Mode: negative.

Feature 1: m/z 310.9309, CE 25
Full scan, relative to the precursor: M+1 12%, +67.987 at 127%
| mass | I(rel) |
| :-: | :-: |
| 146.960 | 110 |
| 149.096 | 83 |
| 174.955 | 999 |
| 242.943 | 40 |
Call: Likely inorganic or metal-containing ion. (p = 0.80). Observed at 785 s.

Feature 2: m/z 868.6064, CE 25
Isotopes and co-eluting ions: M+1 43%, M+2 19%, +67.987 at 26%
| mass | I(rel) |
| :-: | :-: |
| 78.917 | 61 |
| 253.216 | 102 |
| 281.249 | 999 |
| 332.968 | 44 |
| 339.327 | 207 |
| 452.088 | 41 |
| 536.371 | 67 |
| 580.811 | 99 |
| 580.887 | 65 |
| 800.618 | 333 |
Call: Tentatively the lipid PE 40:1 (C45H88NO8P, [M-H+HCOONa]-). Another ion of the same compound would help confirm this. (p = 0.54). Observed at 785 s.
Assigned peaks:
- 281.249 C18H33O2-
- 339.327 C22H43O2-
- 536.371 C27H55NO7P-
- 800.618 C45H87NO8P-

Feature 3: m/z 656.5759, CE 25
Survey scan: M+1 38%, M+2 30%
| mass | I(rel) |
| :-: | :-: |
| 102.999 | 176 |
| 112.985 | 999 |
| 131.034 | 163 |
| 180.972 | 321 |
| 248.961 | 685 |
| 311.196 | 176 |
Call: Best ion formula, uncertain: C40H79ClNO3-. Another ion of the same compound would help confirm this. Much of the strong signal is not assigned to this ion. Observed at 786 s.

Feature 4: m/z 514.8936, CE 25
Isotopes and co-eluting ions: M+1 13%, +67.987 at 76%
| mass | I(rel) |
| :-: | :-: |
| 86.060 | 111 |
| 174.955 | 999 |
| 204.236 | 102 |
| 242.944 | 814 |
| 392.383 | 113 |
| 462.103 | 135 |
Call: Likely inorganic or metal-containing ion. This scan alone may not settle the call. (p = 0.78). Observed at 786 s.

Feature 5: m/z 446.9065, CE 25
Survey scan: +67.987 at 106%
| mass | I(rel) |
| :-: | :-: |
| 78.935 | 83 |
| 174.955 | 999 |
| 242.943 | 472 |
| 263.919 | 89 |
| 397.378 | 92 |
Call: Likely inorganic or metal-containing ion. (p = 0.65). Observed at 786 s.

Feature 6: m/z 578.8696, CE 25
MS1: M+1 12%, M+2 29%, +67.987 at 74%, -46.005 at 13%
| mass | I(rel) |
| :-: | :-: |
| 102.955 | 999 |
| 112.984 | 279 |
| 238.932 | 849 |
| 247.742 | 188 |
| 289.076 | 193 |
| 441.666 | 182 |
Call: Reads as salt cluster ion (C8H8O16ClNa8-). This scan alone may not settle the call. (p = 0.72). Observed at 790 s.

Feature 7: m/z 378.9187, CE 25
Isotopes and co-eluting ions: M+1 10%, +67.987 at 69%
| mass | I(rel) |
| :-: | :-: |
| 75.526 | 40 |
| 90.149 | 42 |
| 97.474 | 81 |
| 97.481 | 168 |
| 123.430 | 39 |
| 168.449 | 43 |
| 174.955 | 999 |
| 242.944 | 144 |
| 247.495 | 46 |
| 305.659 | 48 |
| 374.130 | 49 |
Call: Likely inorganic or metal-containing ion. This scan alone may not settle the call. (p = 0.78). Observed at 791 s.

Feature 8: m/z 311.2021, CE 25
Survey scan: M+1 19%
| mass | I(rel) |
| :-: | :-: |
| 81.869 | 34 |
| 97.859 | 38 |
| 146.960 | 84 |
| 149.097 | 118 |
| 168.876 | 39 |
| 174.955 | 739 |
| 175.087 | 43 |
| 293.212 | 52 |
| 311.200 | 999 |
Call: Best ion formula, uncertain: C21H27O2-. Observed at 791 s.

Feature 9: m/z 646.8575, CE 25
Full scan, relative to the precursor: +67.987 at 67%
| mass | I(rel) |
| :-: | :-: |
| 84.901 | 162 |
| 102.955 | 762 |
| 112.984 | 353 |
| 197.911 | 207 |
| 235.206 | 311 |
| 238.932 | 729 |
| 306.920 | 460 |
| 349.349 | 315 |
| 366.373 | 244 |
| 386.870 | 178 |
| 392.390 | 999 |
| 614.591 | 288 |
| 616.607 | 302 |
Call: Likely inorganic or metal-containing ion. This scan alone may not settle the call. (p = 0.78). Observed at 792 s.

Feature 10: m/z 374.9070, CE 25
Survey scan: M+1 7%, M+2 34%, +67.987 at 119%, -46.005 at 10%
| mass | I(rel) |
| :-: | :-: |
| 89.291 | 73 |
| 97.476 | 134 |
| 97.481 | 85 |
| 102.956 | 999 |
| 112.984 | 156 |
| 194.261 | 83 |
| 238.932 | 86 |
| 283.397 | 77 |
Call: Reads as salt cluster ion (C5H5O10ClNa5-). This scan alone may not settle the call. (p = 0.95). Observed at 793 s.

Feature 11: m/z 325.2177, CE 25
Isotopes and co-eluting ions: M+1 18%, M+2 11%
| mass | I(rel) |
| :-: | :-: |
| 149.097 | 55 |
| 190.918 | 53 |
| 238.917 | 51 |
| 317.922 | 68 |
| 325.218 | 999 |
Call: Ion formula C22H29O2-; adduct and structure open. This scan alone may not settle the call. Observed at 793 s.

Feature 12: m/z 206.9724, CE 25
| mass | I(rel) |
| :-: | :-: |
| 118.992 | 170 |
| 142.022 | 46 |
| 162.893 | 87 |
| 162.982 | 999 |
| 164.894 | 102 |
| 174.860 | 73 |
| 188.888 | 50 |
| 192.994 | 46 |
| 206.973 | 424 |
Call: Likely inorganic or metal-containing ion. (p = 0.80). Observed at 793 s.

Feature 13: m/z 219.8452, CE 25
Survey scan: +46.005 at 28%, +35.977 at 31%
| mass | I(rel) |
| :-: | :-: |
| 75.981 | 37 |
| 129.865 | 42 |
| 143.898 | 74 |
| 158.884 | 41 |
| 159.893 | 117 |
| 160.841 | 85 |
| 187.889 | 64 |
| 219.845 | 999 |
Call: Likely inorganic or metal-containing ion. (p = 0.80). Observed at 793 s.

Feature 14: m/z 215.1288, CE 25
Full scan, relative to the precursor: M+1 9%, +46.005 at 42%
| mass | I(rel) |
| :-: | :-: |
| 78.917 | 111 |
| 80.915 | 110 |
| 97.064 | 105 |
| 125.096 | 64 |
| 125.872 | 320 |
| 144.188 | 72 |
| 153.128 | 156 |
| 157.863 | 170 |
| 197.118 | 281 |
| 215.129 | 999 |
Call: C11H19O4-; most likely C11H20O4 as [M-H]-. No structure assigned. Observed at 794 s.

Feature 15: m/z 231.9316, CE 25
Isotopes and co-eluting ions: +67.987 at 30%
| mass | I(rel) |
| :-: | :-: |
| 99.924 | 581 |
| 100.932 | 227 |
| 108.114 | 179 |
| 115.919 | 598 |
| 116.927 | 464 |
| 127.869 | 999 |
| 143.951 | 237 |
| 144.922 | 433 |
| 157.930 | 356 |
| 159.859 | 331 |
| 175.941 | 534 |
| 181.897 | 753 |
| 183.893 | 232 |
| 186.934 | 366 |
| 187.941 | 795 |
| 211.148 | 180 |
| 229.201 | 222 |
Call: Likely inorganic or metal-containing ion. (p = 0.80). Observed at 795 s.

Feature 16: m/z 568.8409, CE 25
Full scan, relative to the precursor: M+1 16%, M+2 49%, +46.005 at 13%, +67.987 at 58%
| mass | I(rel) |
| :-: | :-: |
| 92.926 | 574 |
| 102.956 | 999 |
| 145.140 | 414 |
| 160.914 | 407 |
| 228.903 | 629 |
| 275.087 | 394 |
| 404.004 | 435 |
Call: Likely inorganic or metal-containing ion. (p = 0.65). Observed at 795 s.

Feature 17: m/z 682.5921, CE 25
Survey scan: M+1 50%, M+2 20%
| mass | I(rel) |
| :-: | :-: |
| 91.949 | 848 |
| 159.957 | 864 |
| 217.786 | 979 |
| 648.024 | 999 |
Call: Likely inorganic or metal-containing ion. (p = 0.65). Observed at 795 s.

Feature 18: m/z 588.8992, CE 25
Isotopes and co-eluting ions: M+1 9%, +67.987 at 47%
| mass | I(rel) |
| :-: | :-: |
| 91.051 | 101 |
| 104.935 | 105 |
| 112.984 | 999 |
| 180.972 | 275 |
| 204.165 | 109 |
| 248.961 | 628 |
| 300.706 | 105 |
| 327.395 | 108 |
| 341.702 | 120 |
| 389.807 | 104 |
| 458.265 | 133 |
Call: Likely inorganic or metal-containing ion. (p = 0.80). Observed at 796 s.

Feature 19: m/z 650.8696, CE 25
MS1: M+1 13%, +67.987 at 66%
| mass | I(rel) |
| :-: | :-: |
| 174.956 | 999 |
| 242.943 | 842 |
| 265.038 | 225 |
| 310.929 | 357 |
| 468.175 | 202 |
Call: Likely inorganic or metal-containing ion. This scan alone may not settle the call. (p = 0.78). Observed at 796 s.

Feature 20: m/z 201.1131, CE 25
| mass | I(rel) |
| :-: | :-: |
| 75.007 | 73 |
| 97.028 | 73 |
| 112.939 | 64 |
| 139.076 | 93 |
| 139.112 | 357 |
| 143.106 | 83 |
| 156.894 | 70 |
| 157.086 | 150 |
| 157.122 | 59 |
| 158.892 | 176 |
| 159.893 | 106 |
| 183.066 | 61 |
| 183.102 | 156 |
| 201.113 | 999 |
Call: Best ion formula, uncertain: C10H17O4-. The call may need more than this one scan. The spectrum may be mixed. Observed at 796 s.

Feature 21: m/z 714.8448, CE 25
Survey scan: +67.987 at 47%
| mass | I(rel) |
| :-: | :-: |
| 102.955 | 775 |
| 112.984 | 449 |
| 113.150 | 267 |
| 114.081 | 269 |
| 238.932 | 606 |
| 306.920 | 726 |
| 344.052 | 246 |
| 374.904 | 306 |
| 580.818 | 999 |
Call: Reads as salt cluster ion (C10H10O20ClNa10-). This scan alone may not settle the call. (p = 0.76). Observed at 796 s.

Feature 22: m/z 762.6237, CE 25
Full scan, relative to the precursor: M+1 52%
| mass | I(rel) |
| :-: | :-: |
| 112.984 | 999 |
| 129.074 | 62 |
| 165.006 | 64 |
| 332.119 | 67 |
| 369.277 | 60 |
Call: Best ion formula, uncertain: C44H83F3NO5-. Another ion of the same compound would help confirm this. Observed at 799 s.

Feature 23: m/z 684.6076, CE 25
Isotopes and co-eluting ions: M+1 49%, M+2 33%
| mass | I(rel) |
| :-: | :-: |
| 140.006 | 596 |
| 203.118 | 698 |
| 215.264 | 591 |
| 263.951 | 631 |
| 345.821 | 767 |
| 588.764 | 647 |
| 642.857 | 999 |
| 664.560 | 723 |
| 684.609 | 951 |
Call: Likely inorganic or metal-containing ion. (p = 0.65). Observed at 800 s.

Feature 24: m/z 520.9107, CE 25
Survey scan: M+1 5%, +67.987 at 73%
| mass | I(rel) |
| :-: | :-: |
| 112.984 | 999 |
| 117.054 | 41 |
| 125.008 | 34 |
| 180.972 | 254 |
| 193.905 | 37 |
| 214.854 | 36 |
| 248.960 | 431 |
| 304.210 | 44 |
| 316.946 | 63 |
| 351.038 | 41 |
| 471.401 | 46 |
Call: Likely inorganic or metal-containing ion. (p = 0.80). Observed at 801 s.

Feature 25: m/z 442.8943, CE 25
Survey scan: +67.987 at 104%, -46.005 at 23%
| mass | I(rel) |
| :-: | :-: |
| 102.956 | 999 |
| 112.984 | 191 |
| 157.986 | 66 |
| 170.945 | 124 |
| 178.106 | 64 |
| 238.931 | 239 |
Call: Likely inorganic or metal-containing ion. (p = 0.80). Observed at 801 s.

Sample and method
Organism: Homo sapiens
MS platform: Thermo Q Exactive Orbitrap
Sample: blank or medium control
Study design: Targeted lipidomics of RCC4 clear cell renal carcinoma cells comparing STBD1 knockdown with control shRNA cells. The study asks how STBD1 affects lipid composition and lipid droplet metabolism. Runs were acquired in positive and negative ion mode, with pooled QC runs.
Medium: DMEM with 10% fetal bovine serum
Material: renal cancer cells
Method: negative ion mode
Genotype: control shRNA (shNC)
Extract: methanol-chloroform lipid extraction
Strain: RCC4
Title: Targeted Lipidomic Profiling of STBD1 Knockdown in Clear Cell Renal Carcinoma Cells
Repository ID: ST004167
